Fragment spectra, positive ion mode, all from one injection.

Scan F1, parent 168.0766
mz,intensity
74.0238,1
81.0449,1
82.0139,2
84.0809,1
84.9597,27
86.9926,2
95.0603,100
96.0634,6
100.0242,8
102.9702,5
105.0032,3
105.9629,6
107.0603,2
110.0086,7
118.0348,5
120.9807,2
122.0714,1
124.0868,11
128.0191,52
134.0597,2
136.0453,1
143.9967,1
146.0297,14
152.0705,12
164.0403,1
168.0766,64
[M+H]+ of C7H9N3O2, probably Spinacine, O=C(O)C1Cc2[nH]cnc2CN1. Likely class: Carboxylic acids and derivatives. RT 0.2 min.
Peak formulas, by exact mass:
  m/z 168.0766 C7H10N3O2+ precursor
  m/z 124.0868 C6H10N3+ loss of CO2
  m/z 95.0603 C5H7N2+ loss of C2H3NO2
Chance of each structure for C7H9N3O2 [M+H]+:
  Spinacine, O=C(O)C1Cc2[nH]cnc2CN1 83%
  something else 17%

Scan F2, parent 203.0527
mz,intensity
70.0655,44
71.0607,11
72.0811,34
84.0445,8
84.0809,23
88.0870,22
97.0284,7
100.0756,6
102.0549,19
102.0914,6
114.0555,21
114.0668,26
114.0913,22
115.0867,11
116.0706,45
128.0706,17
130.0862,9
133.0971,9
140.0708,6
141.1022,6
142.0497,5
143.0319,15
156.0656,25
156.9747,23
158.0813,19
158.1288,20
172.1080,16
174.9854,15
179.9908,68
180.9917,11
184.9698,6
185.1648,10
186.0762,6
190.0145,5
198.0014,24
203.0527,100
Neutral losses: C2H4O2 to 143.0319. By mass alone: 84.0445 C4H6NO+, 71.0607 C3H7N2+. No confident formula. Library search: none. RT 0.3 min.

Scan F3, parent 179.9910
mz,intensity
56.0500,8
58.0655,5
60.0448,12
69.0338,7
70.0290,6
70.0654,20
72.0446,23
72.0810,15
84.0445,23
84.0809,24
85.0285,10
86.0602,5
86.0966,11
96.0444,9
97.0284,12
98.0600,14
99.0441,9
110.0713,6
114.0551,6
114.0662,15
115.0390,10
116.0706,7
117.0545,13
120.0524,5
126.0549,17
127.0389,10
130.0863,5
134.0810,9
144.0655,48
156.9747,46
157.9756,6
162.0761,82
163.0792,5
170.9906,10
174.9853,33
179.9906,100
No confident formula. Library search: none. RT 0.3 min.

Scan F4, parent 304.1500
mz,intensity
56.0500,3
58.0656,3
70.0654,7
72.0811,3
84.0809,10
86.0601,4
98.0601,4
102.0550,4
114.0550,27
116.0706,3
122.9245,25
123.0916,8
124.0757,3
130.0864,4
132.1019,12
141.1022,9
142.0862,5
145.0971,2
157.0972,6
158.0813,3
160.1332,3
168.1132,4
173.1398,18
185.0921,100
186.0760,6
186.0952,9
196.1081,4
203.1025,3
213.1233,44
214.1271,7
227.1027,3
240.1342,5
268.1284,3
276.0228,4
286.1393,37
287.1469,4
[M+H]+ of C12H21N3O6; best candidate, uncertain: Nicotianamine, NC(CCNC(CCN1CCC1C(=O)O)C(=O)O)C(=O)O. RT 0.3 min.
Peak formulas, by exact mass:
  m/z 286.1393 C12H20N3O5+ loss of H2O
  m/z 240.1342 C11H18N3O3+ loss of CH2O2 + H2O
  m/z 213.1233 C10H17N2O3+ loss of C2H5NO3
  m/z 196.1081 C9H14N3O2+
  m/z 186.0760 C8H12NO4+
  m/z 185.0921 C8H13N2O3+
  m/z 168.1132 C8H14N3O+
  m/z 157.0972 C7H13N2O2+
  m/z 142.0862 C7H12NO2+
  m/z 141.1022 C7H13N2O+
  m/z 132.1019 C6H14NO2+
  m/z 123.0916 C7H11N2+
  m/z 114.0550 C5H8NO2+
  m/z 102.0550 C4H8NO2+
  m/z 84.0809 C5H10N+
  m/z 70.0654 C4H8N+
Chance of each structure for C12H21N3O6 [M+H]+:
  Nicotianamine, NC(CCNC(CCN1CCC1C(=O)O)C(=O)O)C(=O)O 61%
  NC(CC(NCCCN1CCC1C(=O)O)C(=O)O)C(=O)O 3%
  something else 36%

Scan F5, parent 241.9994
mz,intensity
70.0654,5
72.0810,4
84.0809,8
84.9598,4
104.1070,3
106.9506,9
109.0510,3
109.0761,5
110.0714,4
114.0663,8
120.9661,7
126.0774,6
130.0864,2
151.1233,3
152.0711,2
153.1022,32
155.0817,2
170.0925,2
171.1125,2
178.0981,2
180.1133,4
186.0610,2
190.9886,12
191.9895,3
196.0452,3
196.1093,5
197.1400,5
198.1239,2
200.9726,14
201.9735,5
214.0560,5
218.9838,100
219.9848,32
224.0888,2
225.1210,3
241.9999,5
Reads as inorganic or metal-containing ion. A better scan would help confirm this. RT 0.3 min.

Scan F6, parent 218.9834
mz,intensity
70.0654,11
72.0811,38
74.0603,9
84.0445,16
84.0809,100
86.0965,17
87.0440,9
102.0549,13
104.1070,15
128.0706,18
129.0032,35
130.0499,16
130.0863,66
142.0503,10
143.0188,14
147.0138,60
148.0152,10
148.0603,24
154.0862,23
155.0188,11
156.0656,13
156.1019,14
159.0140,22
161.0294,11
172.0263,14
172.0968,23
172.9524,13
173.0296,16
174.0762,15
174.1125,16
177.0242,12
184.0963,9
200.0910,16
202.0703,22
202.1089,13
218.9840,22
No confident formula. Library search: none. RT 0.3 min.

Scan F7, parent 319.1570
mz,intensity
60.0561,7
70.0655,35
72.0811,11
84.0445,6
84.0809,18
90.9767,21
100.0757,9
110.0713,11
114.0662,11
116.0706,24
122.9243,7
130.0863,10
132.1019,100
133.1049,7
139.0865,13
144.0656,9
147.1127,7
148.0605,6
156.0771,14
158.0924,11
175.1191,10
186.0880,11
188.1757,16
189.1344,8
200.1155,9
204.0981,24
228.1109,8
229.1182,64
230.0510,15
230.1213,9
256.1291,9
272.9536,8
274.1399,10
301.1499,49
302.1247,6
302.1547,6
By mass alone: 147.1127 C6H15N2O2+, 116.0706 C5H10NO2+, 84.0809 C5H10N+, 84.0445 C4H6NO+, 72.0811 C4H10N+, 70.0655 C4H8N+. No confident formula. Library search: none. RT 0.3 min.

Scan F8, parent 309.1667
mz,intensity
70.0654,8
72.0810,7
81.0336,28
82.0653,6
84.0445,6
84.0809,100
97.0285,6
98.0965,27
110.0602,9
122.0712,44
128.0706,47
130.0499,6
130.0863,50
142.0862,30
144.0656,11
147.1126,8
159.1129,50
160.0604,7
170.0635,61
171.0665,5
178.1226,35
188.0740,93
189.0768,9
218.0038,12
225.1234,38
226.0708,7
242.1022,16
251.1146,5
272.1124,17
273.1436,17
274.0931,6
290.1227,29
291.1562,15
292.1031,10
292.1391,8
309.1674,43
[M+H]+ of C12H24N2O7; best candidate, uncertain: fructosyl-lysine, NC(CCCCNCC(=O)C(O)C(O)C(O)CO)C(=O)O. A better scan would help confirm this. RT 0.3 min.
Peak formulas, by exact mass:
  m/z 309.1674 C12H25N2O7+ precursor
  m/z 292.1391 C12H22NO7+ loss of NH3
  m/z 291.1562 C12H23N2O6+ loss of H2O
  m/z 273.1436 C12H21N2O5+ loss of 2 H2O
  m/z 242.1022 C11H16NO5+ loss of CH9NO2
  m/z 225.1234 C11H17N2O3+ loss of CH8O4
  m/z 178.1226 C11H16NO+
  m/z 160.0604 C6H10NO4+
  m/z 159.1129 C7H15N2O2+
  m/z 147.1126 C6H15N2O2+
  m/z 144.0656 C6H10NO3+
  m/z 142.0862 C7H12NO2+
  m/z 130.0863 C6H12NO2+
  m/z 130.0499 C5H8NO3+
  m/z 128.0706 C6H10NO2+
  m/z 110.0602 C6H8NO+
  m/z 98.0965 C6H12N+
  m/z 97.0285 C5H5O2+
  m/z 84.0809 C5H10N+
  m/z 84.0445 C4H6NO+
  m/z 82.0653 C5H8N+
  m/z 81.0336 C5H5O+
  m/z 72.0810 C4H10N+
  m/z 70.0654 C4H8N+
Chance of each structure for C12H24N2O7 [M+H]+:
  fructosyl-lysine, NC(CCCCNCC(=O)C(O)C(O)C(O)CO)C(=O)O 58%
  something else 42%

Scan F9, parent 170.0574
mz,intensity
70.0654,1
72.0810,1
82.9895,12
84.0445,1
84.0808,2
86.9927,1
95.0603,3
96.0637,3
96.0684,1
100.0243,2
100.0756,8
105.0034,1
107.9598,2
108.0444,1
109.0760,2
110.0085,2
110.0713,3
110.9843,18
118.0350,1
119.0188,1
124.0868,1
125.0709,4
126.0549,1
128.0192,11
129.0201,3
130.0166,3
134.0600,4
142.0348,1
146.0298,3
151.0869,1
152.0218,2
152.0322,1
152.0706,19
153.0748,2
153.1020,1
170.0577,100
Best ion formula, uncertain: C4H13NO4P+. The call may need more than this one scan. RT 0.3 min.

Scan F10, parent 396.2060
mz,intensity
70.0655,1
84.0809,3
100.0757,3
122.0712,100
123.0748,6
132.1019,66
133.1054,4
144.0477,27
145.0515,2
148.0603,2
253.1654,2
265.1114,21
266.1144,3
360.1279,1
No confident formula. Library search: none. RT 0.3 min.

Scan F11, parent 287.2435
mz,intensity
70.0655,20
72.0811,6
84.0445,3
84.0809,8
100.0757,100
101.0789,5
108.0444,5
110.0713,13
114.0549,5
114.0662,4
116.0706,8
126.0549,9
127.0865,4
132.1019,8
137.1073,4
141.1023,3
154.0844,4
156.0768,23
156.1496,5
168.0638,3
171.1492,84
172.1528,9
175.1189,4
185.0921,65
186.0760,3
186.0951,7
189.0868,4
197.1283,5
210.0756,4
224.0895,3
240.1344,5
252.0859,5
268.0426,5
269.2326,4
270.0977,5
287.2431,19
[M+H]+ of C14H30N4O2, probably N1,N12-Diacetylspermine, CC(=O)NCCCNCCCCNCCCNC(C)=O. RT 0.3 min.
Peak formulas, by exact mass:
  m/z 287.2431 C14H31N4O2+ precursor
  m/z 171.1492 C9H19N2O+ from *CCCCNCCCNC(C)=O
  m/z 156.1496 C8H18N3+
  m/z 156.0768 C6H10N3O2+
  m/z 132.1019 C6H14NO2+
  m/z 127.0865 C6H11N2O+
  m/z 126.0549 C6H8NO2+
  m/z 116.0706 C5H10NO2+
  m/z 114.0549 C5H8NO2+
  m/z 110.0713 C5H8N3+
  m/z 108.0444 C6H6NO+
  m/z 100.0757 C5H10NO+ from *CCCNC(C)=O
  m/z 84.0809 C5H10N+
  m/z 72.0811 C4H10N+
  m/z 70.0655 C4H8N+
Chance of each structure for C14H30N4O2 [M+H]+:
  N1,N12-Diacetylspermine, CC(=O)NCCCNCCCCNCCCNC(C)=O 70%
  something else 30%

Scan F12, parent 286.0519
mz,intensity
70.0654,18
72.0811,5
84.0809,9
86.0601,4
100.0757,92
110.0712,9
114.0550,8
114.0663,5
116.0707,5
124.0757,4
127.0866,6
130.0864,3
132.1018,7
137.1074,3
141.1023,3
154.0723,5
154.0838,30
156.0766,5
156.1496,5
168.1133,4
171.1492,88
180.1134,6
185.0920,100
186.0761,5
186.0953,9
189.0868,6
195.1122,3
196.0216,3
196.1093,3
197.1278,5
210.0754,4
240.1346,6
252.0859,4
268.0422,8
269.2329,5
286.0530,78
By mass alone: 116.0707 C5H10NO2+, 114.0550 C5H8NO2+, 84.0809 C5H10N+, 70.0654 C4H8N+. No confident formula. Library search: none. RT 0.3 min.

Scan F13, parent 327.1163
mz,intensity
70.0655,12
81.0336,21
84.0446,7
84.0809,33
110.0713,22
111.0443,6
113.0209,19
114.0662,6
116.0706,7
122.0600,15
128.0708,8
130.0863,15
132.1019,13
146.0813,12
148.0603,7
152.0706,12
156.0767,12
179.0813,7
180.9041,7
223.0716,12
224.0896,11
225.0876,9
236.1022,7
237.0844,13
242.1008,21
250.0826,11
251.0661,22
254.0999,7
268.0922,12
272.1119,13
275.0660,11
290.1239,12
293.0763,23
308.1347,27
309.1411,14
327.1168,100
Best ion formula, uncertain: C12H20N2NaO7+. This ion alone may not settle the call. RT 0.3 min.
Peak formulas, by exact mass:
  m/z 327.1168 C12H20N2NaO7+ precursor
  m/z 290.1239 C12H20NO7+ loss of NNa
  m/z 254.0999 C10H17NNaO5+ loss of C2H3NO2
  m/z 250.0826 C11H15NaO5+•
  m/z 242.1008 C9H17NNaO5+ loss of C3H3NO2
  m/z 237.0844 C9H14N2NaO4+ loss of C3H6O3
  m/z 225.0876 C10H13N2O4+
  m/z 224.0896 C9H15NNaO4+
  m/z 223.0716 C10H11N2O4+
  m/z 179.0813 C9H11N2O2+
  m/z 152.0706 C8H10NO2+
  m/z 148.0603 C5H10NO4+
  m/z 146.0813 C6H12NO3+
  m/z 132.1019 C6H14NO2+
  m/z 130.0863 C6H12NO2+
  m/z 128.0708 C6H10NO2+
  m/z 122.0600 C7H8NO+
  m/z 116.0706 C5H10NO2+
  m/z 113.0209 C3H6NaO3+
  m/z 111.0443 C6H7O2+
  m/z 84.0809 C5H10N+
  m/z 84.0446 C4H6NO+
  m/z 81.0336 C5H5O+
  m/z 70.0655 C4H8N+

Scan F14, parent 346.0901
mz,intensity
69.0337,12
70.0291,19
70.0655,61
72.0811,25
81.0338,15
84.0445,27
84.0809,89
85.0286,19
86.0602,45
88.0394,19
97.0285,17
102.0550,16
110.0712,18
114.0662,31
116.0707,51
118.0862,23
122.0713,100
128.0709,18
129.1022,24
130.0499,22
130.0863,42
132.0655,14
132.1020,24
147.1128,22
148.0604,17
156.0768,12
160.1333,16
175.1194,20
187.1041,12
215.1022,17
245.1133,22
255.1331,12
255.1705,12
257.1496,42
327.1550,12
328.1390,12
By mass alone: 147.1128 C6H15N2O2+, 132.0655 C5H10NO3+, 130.0499 C5H8NO3+, 128.0709 C6H10NO2+, 118.0862 C5H12NO2+, 116.0707 C5H10NO2+, 102.0550 C4H8NO2+, 88.0394 C3H6NO2+, 86.0602 C4H8NO+, 85.0286 C4H5O2+, 84.0809 C5H10N+, 84.0445 C4H6NO+, 81.0338 C5H5O+, 72.0811 C4H10N+, 70.0655 C4H8N+, 70.0291 C3H4NO+, 69.0337 C4H5O+. No confident formula. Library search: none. RT 0.3 min.

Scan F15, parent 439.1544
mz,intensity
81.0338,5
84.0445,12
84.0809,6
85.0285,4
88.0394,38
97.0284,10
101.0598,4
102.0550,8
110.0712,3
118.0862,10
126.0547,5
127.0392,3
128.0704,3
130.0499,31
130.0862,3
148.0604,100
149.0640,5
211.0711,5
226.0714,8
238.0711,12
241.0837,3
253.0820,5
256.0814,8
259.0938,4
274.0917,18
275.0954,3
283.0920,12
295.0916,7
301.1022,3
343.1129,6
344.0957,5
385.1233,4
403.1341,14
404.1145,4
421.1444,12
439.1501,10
Best ion formula, uncertain: C16H27N2O12+. RT 0.3 min.
Peak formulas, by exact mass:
  m/z 421.1444 C16H25N2O11+ loss of H2O
  m/z 403.1341 C16H23N2O10+ loss of 2 H2O
  m/z 385.1233 C16H21N2O9+ loss of 3 H2O
  m/z 343.1129 C14H19N2O8+ loss of C2H8O4
  m/z 295.0916 C13H15N2O6+
  m/z 274.0917 C11H16NO7+
  m/z 256.0814 C11H14NO6+
  m/z 238.0711 C11H12NO5+
  m/z 226.0714 C10H12NO5+
  m/z 211.0711 C9H11N2O4+
  m/z 148.0604 C5H10NO4+
  m/z 130.0499 C5H8NO3+
  m/z 126.0547 C6H8NO2+
  m/z 118.0862 C5H12NO2+
  m/z 102.0550 C4H8NO2+
  m/z 97.0284 C5H5O2+
  m/z 88.0394 C3H6NO2+
  m/z 84.0809 C5H10N+
  m/z 84.0445 C4H6NO+
  m/z 81.0338 C5H5O+

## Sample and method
Species: Mus musculus
MS platform: Q Exactive
Preparation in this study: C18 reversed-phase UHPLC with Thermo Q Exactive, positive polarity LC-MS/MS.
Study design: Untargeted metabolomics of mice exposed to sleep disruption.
Strain: C57BL/6N
Treatment: sleep disruption (group not specified)
Method: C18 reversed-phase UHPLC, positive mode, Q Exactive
Data set: ONR MouseStudy
Tags: Sleep disruption
MassIVE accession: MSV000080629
